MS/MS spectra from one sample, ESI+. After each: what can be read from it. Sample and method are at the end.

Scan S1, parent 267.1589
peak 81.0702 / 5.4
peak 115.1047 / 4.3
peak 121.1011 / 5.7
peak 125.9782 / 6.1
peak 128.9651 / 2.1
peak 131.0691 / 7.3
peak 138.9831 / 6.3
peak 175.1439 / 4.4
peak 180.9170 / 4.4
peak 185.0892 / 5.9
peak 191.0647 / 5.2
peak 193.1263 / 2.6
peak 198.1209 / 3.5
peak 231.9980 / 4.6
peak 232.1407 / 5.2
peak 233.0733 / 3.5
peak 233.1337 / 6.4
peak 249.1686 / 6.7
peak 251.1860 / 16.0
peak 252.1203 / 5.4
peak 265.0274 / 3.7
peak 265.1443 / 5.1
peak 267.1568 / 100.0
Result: Neutral losses: C6H10O4 to 121.1011. Low-mass fragments fit 121.1011 C9H13+, 81.0702 C6H9+. It comes off at 511 s.

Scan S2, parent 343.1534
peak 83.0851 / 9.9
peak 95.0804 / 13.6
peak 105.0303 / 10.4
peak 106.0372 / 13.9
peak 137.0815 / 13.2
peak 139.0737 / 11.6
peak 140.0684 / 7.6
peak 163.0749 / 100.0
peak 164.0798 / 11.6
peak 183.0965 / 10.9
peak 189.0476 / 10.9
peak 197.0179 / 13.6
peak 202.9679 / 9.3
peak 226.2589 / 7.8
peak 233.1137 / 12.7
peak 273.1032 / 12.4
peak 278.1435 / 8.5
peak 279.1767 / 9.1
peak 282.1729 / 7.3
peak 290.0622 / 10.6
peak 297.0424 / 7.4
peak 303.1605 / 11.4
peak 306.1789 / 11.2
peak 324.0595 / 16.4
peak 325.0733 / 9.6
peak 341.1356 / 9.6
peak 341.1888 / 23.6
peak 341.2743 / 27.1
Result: Assigned ions: 163.0749 C10H11O2+, 137.0815 C5H13O4+, 83.0851 C6H11+. Ion C20H23O5+, likely [M+H]+ of C20H22O5; structure open. Much of the strong signal is not assigned to this ion. It comes off at 316 s.

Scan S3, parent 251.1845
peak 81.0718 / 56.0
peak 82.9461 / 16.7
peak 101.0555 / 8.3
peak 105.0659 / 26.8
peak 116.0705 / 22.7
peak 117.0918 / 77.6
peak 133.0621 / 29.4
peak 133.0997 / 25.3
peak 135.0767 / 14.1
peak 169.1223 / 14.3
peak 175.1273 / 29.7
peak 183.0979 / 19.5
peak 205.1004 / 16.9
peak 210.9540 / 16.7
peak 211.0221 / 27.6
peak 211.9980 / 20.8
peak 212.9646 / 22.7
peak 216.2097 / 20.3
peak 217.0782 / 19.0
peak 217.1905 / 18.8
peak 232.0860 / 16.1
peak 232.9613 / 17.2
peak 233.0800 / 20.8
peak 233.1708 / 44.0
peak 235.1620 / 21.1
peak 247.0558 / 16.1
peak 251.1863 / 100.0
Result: Low-mass fragments fit 117.0918 C6H13O2+. It comes off at 313 s.

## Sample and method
Mass spectrometer: maXis
Sample: run type: blank
Data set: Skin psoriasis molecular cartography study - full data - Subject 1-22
Keywords: Skin, Psoriasis
Accession: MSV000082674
